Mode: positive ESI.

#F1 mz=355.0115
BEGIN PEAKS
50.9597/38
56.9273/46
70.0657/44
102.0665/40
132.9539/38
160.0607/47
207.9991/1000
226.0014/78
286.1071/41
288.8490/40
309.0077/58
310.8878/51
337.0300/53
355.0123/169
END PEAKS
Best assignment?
Tentative formulas, best first: C10H12KN4O6S+, score 0.11. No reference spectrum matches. The spectrum may be mixed. Elutes at 362 s. Collision energy 35.

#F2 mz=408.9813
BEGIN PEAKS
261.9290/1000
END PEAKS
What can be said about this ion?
Likely inorganic or metal-containing ion. Confidence 0.65. Elutes at 362 s. Collision energy 35.

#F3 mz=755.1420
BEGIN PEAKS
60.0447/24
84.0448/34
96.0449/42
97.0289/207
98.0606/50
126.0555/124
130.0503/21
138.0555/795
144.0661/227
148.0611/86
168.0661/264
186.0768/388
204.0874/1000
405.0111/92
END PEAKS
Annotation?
Tentative formulas, best first: C22H35N4O23S+, score 0.49; C23H36N2O24P+, score 0.49. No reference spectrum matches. Elutes at 362 s. Collision energy 35.

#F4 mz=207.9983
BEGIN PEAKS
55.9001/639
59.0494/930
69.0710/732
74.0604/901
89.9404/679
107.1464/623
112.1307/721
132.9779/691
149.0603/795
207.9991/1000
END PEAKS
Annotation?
Tentative composition C3H8NNaO6P+. Much of the strong signal is not assigned to this ion. Elutes at 362 s. Collision energy 35.

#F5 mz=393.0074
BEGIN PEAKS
51.8939/24
57.0701/73 (C4H9+)
87.0133/26
148.0612/52 (C5H10NO4+)
154.1674/27
185.0978/25
211.9801/26
216.9773/33
245.9551/1000 (C10H6ClKNS+ (loss of C5H9NO4))
250.8162/25
297.9473/26
302.1866/87
376.2609/847
END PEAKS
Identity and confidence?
Tentative composition C15H15ClKN2O4S+. This ion alone may not settle the call. Confidence 0.72. Elutes at 363 s. Collision energy 35.

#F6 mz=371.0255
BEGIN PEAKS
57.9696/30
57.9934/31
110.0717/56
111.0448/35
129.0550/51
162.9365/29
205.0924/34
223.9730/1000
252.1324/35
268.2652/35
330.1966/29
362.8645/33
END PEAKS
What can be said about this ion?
Likely inorganic or metal-containing ion. This scan alone may not settle the call. Confidence 0.78. Elutes at 363 s. Collision energy 35.

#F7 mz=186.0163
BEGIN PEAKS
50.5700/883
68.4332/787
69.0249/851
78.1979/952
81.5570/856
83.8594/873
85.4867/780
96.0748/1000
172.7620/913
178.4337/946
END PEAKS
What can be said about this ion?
The ion is C5H9KNO4+. This ion alone may not settle the call. Much of the strong signal is not assigned to this ion. Elutes at 363 s. Collision energy 35.

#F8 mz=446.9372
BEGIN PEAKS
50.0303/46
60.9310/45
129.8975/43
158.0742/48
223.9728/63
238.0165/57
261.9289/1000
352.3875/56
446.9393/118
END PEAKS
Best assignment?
Likely inorganic or metal-containing ion. Confidence 0.65. Elutes at 363 s. Collision energy 35.

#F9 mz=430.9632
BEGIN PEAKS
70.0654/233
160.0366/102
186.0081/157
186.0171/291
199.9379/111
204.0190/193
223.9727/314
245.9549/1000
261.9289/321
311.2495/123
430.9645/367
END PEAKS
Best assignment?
Likely inorganic or metal-containing ion. Confidence 0.80. Elutes at 363 s. Collision energy 35.

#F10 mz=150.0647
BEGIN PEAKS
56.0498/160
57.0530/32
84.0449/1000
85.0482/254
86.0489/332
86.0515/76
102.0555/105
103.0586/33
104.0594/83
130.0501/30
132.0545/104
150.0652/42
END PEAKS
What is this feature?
Losses from the precursor: H2O to 132.0545, CH2O2 + H2O to 86.0489. No confident formula. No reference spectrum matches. Elutes at 363 s. Collision energy 35.

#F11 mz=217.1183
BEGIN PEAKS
70.0656/1000 (C4H8N+ (loss of C5H9NO4))
217.1191/84 (precursor)
END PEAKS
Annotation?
Likely formula C9H16N2O4 ([M+H]+, ion C9H17N2O4+). This scan alone may not settle the call. Confidence 0.93. Elutes at 363 s. Collision energy 35.
Ranked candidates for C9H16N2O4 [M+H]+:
prolylthreonine, CC(O)C(NC(=O)C1CCCN1)C(=O)O (0.42)
H-thr-pro-oh, CC(O)C(N)C(=O)N1CCCC1C(=O)O (0.04)
none of these (0.54)

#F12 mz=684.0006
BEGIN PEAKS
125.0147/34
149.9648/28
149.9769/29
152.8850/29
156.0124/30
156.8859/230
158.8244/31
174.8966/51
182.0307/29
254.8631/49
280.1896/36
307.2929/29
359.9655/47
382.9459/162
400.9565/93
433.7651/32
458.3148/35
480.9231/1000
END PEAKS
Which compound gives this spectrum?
Likely inorganic or metal-containing ion. Confidence 0.80. Elutes at 363 s. Collision energy 35.

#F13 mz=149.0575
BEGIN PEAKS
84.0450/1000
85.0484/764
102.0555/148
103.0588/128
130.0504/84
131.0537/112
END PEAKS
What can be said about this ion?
No confident formula. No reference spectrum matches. The spectrum may be mixed. Elutes at 365 s. Collision energy 35.

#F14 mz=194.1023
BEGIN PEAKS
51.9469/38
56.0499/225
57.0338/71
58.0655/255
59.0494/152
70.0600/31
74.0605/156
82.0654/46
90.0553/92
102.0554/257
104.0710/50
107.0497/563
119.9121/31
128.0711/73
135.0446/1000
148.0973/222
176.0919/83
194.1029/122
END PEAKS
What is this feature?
The ion is C7H16NO5+. The spectrum may be mixed. Elutes at 365 s. Collision energy 35.

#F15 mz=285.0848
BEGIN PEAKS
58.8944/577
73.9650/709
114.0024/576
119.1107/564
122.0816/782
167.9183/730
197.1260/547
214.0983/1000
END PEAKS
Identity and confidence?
The ion is C10H18KN2O5+. This ion alone may not settle the call. Much of the strong signal is not assigned to this ion. Elutes at 365 s. Collision energy 35.

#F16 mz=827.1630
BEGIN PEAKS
57.9902/71
87.9341/64
138.0554/524
144.0659/112 (C6H10NO3+)
148.0608/146 (C5H10NO4+)
168.0657/182
186.0766/237
212.8429/129
276.1087/1000
681.9659/68
END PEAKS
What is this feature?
Tentative composition C23H42N8O17P3S+. This ion alone may not settle the call. Confidence 0.57. Elutes at 365 s. Collision energy 35.

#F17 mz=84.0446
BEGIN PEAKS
56.0498/278 (C3H6N+ (loss of CO))
57.4635/19
58.5526/16
84.0449/1000 (precursor)
END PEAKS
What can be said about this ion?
The ion is C4H6NO+. May be an in-source fragment. Confidence 0.97. Elutes at 365 s. Collision energy 35.

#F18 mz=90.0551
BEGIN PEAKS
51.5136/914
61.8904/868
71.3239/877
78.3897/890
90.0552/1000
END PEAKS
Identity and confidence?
The ion is C3H8NO2+. This scan alone may not settle the call. Much of the strong signal is not assigned to this ion. Elutes at 366 s. Collision energy 35.

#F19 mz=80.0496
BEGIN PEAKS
53.0389/80 (C4H5+ (loss of HCN))
63.0719/15
80.0499/1000 (precursor)
END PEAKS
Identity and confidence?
The ion is C5H6N+. This scan alone may not settle the call. Confidence 0.98. Elutes at 366 s. Collision energy 35.

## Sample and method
Sample origin: Vibrio cholerae
Acquired on: Thermo Fusion Orbitrap
Strain: N16961 background
Material: bacterial cells
Method: hilic pos
Sample: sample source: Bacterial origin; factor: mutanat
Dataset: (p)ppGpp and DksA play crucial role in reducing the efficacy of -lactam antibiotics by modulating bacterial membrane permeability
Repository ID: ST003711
